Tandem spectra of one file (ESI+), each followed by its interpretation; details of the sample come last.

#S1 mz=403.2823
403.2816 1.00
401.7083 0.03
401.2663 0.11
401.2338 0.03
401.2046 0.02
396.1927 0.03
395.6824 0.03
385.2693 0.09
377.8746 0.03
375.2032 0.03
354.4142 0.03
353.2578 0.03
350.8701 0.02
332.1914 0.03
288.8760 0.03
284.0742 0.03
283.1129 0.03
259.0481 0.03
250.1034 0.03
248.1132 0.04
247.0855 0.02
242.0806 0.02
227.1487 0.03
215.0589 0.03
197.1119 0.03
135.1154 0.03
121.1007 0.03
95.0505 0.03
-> Precursor loses H2O to 385.2693. Tentative formulas, best first: C20H39N2O6+, score 0.32. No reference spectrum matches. Retention 339 s.

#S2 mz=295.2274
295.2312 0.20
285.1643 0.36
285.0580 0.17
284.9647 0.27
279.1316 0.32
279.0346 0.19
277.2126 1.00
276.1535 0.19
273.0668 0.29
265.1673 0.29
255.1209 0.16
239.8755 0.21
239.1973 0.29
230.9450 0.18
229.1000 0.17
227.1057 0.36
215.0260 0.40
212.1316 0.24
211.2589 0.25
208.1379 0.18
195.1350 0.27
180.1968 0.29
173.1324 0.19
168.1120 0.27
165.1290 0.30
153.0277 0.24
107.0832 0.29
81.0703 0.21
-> Ion formula C18H31O3+; adduct and structure open. This scan alone may not settle the call. Much of the strong signal is not assigned to this ion. Retention 375 s.

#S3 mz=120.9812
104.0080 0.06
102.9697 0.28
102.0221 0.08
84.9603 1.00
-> Likely inorganic or metal-containing ion. This scan alone may not settle the call. Retention 334 s.

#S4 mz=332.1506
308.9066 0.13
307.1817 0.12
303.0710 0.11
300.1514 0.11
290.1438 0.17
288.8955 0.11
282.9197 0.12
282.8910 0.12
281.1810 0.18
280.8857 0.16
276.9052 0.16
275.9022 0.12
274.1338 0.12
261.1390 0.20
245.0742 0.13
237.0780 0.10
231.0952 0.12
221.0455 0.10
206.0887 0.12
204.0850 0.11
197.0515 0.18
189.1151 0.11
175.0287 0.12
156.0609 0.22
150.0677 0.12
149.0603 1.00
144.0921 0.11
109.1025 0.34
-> Best ion formula, uncertain: C18H22NO5+. Retention 327 s.

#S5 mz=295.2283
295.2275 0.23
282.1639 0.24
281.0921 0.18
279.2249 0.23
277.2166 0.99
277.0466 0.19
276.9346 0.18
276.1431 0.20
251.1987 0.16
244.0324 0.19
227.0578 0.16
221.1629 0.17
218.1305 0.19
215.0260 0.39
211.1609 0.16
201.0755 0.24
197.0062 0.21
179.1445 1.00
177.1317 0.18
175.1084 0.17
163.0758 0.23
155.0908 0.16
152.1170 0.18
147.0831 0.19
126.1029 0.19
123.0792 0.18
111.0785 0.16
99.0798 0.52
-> Best ion formula, uncertain: C18H31O3+. Much of the strong signal is not assigned to this ion. Retention 364 s.

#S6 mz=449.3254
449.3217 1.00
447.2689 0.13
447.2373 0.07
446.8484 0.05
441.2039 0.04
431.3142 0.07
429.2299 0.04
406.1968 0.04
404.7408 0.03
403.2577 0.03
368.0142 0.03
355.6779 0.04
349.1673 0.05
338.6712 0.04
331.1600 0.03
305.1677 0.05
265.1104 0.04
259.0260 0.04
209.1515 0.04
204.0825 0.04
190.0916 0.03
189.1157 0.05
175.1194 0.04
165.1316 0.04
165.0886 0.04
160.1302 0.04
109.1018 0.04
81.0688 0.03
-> Precursor loses H2O to 431.3142. Small ions: 109.1018 C8H13+. No formula scored well. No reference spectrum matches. Retention 335 s.

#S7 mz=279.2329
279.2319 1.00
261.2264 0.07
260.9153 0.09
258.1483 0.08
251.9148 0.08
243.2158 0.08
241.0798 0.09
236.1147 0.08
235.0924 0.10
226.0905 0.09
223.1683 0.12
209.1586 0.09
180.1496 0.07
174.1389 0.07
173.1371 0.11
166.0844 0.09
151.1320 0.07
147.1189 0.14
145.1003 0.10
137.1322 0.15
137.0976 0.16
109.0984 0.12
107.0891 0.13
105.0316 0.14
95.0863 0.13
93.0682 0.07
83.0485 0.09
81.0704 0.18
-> Ion formula C18H31O2+; adduct and structure open. Retention 362 s.

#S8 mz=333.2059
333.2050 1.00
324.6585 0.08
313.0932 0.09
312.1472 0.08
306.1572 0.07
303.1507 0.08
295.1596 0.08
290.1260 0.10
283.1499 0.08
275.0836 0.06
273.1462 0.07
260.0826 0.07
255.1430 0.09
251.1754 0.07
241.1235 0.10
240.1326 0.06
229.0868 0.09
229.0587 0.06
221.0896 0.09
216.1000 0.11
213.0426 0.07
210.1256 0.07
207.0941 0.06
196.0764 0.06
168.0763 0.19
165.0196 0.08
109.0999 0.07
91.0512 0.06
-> Best ion formula, uncertain: C18H30NaO4+. Another ion of the same compound would help confirm this. Retention 341 s.

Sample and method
Instrument: maXis
Method: C18 reverse phase, ESI positive, maXis
Run type: blank
Data set: Shiseido skin samples
MassIVE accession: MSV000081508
